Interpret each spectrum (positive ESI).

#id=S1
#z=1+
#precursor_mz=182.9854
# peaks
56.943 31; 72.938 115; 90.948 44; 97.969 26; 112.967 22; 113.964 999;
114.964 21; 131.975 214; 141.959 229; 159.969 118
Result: Reads as inorganic or metal-containing ion. Confidence 0.80. Observed at 239 s.

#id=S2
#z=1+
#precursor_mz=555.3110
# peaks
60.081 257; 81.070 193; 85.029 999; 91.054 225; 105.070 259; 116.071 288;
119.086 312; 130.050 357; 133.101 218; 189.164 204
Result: Tentative formulas, best first: C28H47N2O7S+ (100% of fragment height). If C28H47N2O7S+: peaks explained: 189.164 C14H21+, 133.101 C10H13+, 130.050 C5H8NO3+, 119.086 C9H11+, 116.071 C5H10NO2+, 105.070 C8H9+, 91.054 C7H7+, 85.029 C4H5O2+, 81.070 C6H9+, 60.081 C3H10N+. Observed at 239 s.

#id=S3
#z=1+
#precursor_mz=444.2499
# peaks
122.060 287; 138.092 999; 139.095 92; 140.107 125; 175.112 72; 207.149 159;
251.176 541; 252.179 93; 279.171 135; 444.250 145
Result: Tentative formulas, best first: C24H34N3O5+ (84% of fragment height). If right, neutral C24H33N3O5, [M+H]+. If C24H34N3O5+: main product ions: 279.171 C15H23N2O3+, 251.176 C14H23N2O2+, 207.149 C12H19N2O+, 175.112 C12H15O+, 140.107 C8H14NO+, 138.092 C8H12NO+, 122.060 C7H8NO+. Observed at 240 s.

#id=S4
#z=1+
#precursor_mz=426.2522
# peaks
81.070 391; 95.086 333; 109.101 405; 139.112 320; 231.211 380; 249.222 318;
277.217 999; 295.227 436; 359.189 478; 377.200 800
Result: Likely formula C19H36O7S ([M+NH4]+, ion C19H40NO7S+). Confidence 0.76. Observed at 241 s.
Fragment ions: 377.200 = C18H33O6S+ (loss of CH7NO) | 359.189 = C18H31O5S+ (loss of CH9NO2) | 295.227 = C18H31O3+ | 277.217 = C18H29O2+ | 249.222 = C17H29O+ | 231.211 = C17H27+ | 139.112 = C9H15O+ | 109.101 = C8H13+ | 95.086 = C7H11+ | 81.070 = C6H9+

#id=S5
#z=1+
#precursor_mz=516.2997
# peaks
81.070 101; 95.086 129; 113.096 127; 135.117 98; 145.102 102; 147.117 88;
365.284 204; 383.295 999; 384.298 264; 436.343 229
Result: Likely formula C26H45NO7S ([M+H]+, ion C26H46NO7S+). Observed at 241 s.

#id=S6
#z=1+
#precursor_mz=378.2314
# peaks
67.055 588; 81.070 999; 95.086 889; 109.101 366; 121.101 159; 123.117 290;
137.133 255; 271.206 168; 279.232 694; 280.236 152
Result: Likely formula C18H32O5S ([M+NH4]+, ion C18H36NO5S+). Confidence 0.80. Observed at 241 s.
Fragment ions: 279.232 = C18H31O2+ (loss of H5NO3S) | 137.133 = C10H17+ | 123.117 = C9H15+ | 109.101 = C8H13+ | 95.086 = C7H11+ | 81.070 = C6H9+ | 67.055 = C5H7+

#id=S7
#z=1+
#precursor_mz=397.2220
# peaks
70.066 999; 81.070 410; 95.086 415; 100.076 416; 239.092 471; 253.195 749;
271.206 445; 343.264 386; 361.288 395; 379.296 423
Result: Fragments with one fitting formula: 100.076 C5H10NO+, 95.086 C7H11+, 81.070 C6H9+, 70.066 C4H8N+. Observed at 241 s.

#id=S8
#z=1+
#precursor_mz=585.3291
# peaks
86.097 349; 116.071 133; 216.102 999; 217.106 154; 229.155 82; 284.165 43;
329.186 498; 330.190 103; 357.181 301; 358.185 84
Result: Fragments with one fitting formula: 116.071 C5H10NO2+, 86.097 C5H12N+. Tentative formulas, best first: C31H45N4O7+ (93% of fragment height). Observed at 242 s.

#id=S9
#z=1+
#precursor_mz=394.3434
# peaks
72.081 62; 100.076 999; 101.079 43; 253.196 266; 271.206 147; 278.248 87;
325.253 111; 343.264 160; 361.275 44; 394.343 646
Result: Best ion formula, uncertain: C23H44N3O2+. Confidence 0.64. Observed at 242 s.
Possible structures for C23H43N3O2 [M+H]+ (probability): CCCCCC=CCC=CCCCC(=O)NCCCCNCCCNC(C)=O (in silico): 12% | none of these: 88%
Fragment ions: 394.343 = C23H44N3O2+ (precursor) | 278.248 = C18H32NO+ | 100.076 = C5H10NO+ | 72.081 = C4H10N+

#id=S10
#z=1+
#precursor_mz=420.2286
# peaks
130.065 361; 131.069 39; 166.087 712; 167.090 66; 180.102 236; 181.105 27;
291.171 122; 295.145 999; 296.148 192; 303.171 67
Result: Best ion formula, uncertain: C25H30N3O3+. Confidence 0.61. Observed at 243 s.
Fragment ions: 303.171 = C17H23N2O3+ | 295.145 = C18H19N2O2+ | 291.171 = C16H23N2O3+ | 180.102 = C10H14NO2+ | 166.087 = C9H12NO2+ | 130.065 = C9H8N+

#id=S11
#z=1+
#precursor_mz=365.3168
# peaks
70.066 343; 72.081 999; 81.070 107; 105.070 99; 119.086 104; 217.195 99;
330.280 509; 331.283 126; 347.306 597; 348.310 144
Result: Tentatively the lipid FA 18:3;O amide of putrescine (C22H40N2O2, [M+H]+). Confidence 0.81. Observed at 243 s.
Fragment ions: 347.306 = C22H39N2O+ (loss of H2O) | 330.280 = C22H36NO+ (loss of H2O + NH3) | 217.195 = C16H25+ | 119.086 = C9H11+ | 105.070 = C8H9+ | 81.070 = C6H9+ | 72.081 = C4H10N+ | 70.066 = C4H8N+

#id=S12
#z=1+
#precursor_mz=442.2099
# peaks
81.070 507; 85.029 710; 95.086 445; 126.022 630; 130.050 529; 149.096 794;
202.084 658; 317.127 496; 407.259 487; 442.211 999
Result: Best ion formula, uncertain: C25H29N3NaO3+. Another ion of the same compound would help confirm this. Confidence 0.67. Observed at 243 s.
Fragment ions: 442.211 = C25H29N3NaO3+ (precursor) | 317.127 = C18H18N2NaO2+ | 202.084 = C10H13NNaO2+ | 149.096 = C10H13O+ | 130.050 = C5H8NO3+ | 95.086 = C7H11+ | 85.029 = C4H5O2+ | 81.070 = C6H9+

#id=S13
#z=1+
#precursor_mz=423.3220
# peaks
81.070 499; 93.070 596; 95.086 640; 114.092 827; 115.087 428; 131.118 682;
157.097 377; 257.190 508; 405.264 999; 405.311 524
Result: Likely formula C24H42N2O4 ([M+H]+, ion C24H43N2O4+). This scan alone may not settle the call. Confidence 0.82. Observed at 243 s.
Fragment ions: 405.311 = C24H41N2O3+ (loss of H2O) | 157.097 = C7H13N2O2+ | 131.118 = C6H15N2O+ | 115.087 = C5H11N2O+ | 114.092 = C6H12NO+ | 95.086 = C7H11+ | 93.070 = C7H9+ | 81.070 = C6H9+

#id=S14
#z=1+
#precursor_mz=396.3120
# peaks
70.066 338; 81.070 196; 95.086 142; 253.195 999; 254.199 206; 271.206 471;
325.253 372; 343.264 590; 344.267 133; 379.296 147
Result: The ion is C23H42NO4+. Observed at 244 s.

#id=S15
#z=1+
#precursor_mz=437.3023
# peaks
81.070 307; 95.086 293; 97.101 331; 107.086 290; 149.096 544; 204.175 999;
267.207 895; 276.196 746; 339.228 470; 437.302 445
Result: Best ion formula, uncertain: C24H41N2O5+. Confidence 0.64. Observed at 244 s.
Fragment ions: 437.302 = C24H41N2O5+ (precursor) | 339.228 = C18H31N2O4+ (loss of C6H10O) | 276.196 = C17H26NO2+ | 267.207 = C15H27N2O2+ | 204.175 = C14H22N+ | 149.096 = C10H13O+ | 107.086 = C8H11+ | 97.101 = C7H13+ | 95.086 = C7H11+ | 81.070 = C6H9+

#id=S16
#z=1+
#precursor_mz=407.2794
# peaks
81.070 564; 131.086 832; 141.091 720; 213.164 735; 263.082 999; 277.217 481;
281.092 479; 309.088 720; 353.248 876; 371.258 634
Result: Likely formula C24H38O5 ([M+H]+, ion C24H39O5+). Confidence 0.83. Observed at 245 s.
Fragment ions: 371.258 = C24H35O3+ (loss of 2 H2O) | 353.248 = C24H33O2+ (loss of 3 H2O) | 277.217 = C18H29O2+ | 213.164 = C16H21+ | 141.091 = C8H13O2+ | 131.086 = C10H11+ | 81.070 = C6H9+

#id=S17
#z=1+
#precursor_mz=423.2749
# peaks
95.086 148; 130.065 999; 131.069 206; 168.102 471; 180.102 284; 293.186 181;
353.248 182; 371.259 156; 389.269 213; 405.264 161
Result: The ion is C24H39O6+. This scan alone may not settle the call. Much of the strong signal is not assigned to this ion. Observed at 245 s.

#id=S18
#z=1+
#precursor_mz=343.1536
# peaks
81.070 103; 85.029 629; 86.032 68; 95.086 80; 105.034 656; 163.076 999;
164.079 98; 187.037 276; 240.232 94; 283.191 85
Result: Tentatively Di(propylene glycol) dibenzoate, CC(COCC(C)OC(=O)c1ccccc1)OC(=O)c1ccccc1 or a related isomer (C20H22O5, [M+H]+). Confidence 0.58. Observed at 246 s.
Possible structures for C20H22O5 [M+H]+ (probability): Di(propylene glycol) dibenzoate, CC(COCC(C)OC(=O)c1ccccc1)OC(=O)c1ccccc1: 15% | none of these: 85%
Fragment ions: 163.076 = C10H11O2+ | 105.034 = C7H5O+ | 95.086 = C7H11+ | 85.029 = C4H5O2+ | 81.070 = C6H9+

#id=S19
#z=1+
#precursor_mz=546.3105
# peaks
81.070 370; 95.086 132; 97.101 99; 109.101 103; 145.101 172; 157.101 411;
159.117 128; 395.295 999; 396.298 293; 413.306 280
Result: Likely formula C27H44O8S ([M+NH4]+, ion C27H48NO8S+). Observed at 246 s.

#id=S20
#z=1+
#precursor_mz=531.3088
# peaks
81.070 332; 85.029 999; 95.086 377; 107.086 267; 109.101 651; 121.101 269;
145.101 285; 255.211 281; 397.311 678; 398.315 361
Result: Fragments with one fitting formula: 145.101 C11H13+, 109.101 C8H13+, 107.086 C8H11+, 95.086 C7H11+, 85.029 C4H5O2+, 81.070 C6H9+. Observed at 246 s.

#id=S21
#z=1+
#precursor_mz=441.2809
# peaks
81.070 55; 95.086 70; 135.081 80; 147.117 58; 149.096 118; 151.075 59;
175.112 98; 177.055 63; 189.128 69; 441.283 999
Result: Tentatively the lipid LPC 12:0 (C20H42NO7P, [M+H]+). The selected precursor is its M+1 isotope peak. Confidence 0.52. Observed at 246 s.

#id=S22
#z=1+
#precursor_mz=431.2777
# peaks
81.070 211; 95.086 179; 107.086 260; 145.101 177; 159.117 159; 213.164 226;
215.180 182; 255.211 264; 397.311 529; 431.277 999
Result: Best ion formula, uncertain: C24H40NaO5+. Class: Steroids and steroid derivatives. Confidence 0.88. Observed at 247 s.
Fragment ions: 431.277 = C24H40NaO5+ (precursor) | 255.211 = C19H27+ | 215.180 = C16H23+ | 213.164 = C16H21+ | 159.117 = C12H15+ | 145.101 = C11H13+ | 107.086 = C8H11+ | 95.086 = C7H11+ | 81.070 = C6H9+

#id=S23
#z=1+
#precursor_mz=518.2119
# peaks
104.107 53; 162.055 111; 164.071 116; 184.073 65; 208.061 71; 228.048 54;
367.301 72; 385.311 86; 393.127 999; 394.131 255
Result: Fragments with one fitting formula: 104.107 C5H14NO+. Tentative formulas, best first: C29H32N3O4S+ (74% of fragment height). Observed at 248 s.

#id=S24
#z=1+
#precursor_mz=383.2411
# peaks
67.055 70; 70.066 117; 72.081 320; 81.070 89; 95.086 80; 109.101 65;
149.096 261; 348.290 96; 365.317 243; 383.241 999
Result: Fragments with one fitting formula: 149.096 C10H13O+, 109.101 C8H13+, 95.086 C7H11+, 81.070 C6H9+, 72.081 C4H10N+, 70.066 C4H8N+, 67.055 C5H7+. Observed at 249 s.

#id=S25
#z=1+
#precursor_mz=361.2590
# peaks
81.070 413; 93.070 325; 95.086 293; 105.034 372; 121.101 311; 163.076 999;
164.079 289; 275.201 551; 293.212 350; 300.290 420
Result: Tentatively the lipid FA 18:1;O4 methyl ester (C19H36O6, [M+H]+). Confidence 0.55. Observed at 249 s.
Fragment ions: 293.212 = C18H29O3+ (loss of CH8O3) | 275.201 = C18H27O2+ (loss of CH10O4) | 163.076 = C10H11O2+ | 105.034 = C7H5O+ | 95.086 = C7H11+ | 93.070 = C7H9+ | 81.070 = C6H9+

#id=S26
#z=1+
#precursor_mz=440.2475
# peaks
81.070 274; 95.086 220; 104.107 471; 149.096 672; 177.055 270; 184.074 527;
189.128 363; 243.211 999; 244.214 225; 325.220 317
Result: Tentative formulas, best first: C23H38NO5S+ (95% of fragment height). If C23H38NO5S+: assigned ions: 325.220 C19H33O2S+, 243.211 C18H27+, 189.128 C13H17O+, 177.055 C10H9O3+, 149.096 C10H13O+, 104.107 C5H14NO+, 95.086 C7H11+, 81.070 C6H9+. Observed at 250 s.

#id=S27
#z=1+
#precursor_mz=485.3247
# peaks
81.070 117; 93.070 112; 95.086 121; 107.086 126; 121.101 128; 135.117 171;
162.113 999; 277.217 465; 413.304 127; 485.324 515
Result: Fragments with one fitting formula: 162.113 C7H16NO3+, 135.117 C10H15+, 107.086 C8H11+, 95.086 C7H11+, 93.070 C7H9+, 81.070 C6H9+. Observed at 250 s.

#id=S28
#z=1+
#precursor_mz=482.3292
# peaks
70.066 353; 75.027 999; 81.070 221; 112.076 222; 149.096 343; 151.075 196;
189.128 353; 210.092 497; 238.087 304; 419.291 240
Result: Best ion formula, uncertain: C27H48NO4S+. Confidence 0.71. Observed at 251 s.
Possible structures for C27H47NO4S [M+H]+ (probability): CSCCNC(=O)CCC(C)C1CCC2C3C(O)C(O)C4CC(O)CCC4(C)C3CCC12C: 41% | CSCCNC(=O)CCC(C)C1CCC2C3C(O)CC4CC(O)CCC4(C)C3CC(O)C12C: 19% | none of these: 40%
Fragment ions: 210.092 = C14H12NO+ | 189.128 = C13H17O+ | 151.075 = C9H11O2+ | 149.096 = C10H13O+ | 112.076 = C6H10NO+ | 81.070 = C6H9+ | 75.027 = C3H7S+ | 70.066 = C4H8N+

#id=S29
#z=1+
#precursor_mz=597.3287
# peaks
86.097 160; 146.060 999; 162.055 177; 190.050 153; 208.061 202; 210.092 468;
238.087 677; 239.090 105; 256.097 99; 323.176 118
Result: Best ion formula, uncertain: C32H45N4O7+. Another ion of the same compound would help confirm this. Confidence 0.76. Observed at 251 s.
Fragment ions: 323.176 = C20H23N2O2+ | 256.097 = C15H14NO3+ | 238.087 = C15H12NO2+ | 210.092 = C14H12NO+ | 208.061 = C10H10NO4+ | 190.050 = C10H8NO3+ | 162.055 = C9H8NO2+ | 146.060 = C9H8NO+ | 86.097 = C5H12N+

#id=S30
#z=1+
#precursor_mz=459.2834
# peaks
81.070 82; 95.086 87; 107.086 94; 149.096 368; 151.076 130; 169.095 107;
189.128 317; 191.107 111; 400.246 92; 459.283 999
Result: Fragments with one fitting formula: 151.076 C9H11O2+, 149.096 C10H13O+, 107.086 C8H11+, 95.086 C7H11+, 81.070 C6H9+. Observed at 251 s.

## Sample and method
Organism: Mus musculus
Mass spectrometer: Q Exactive
This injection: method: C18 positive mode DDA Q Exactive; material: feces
Dataset: Maternal Infant Mouse Antibiotics
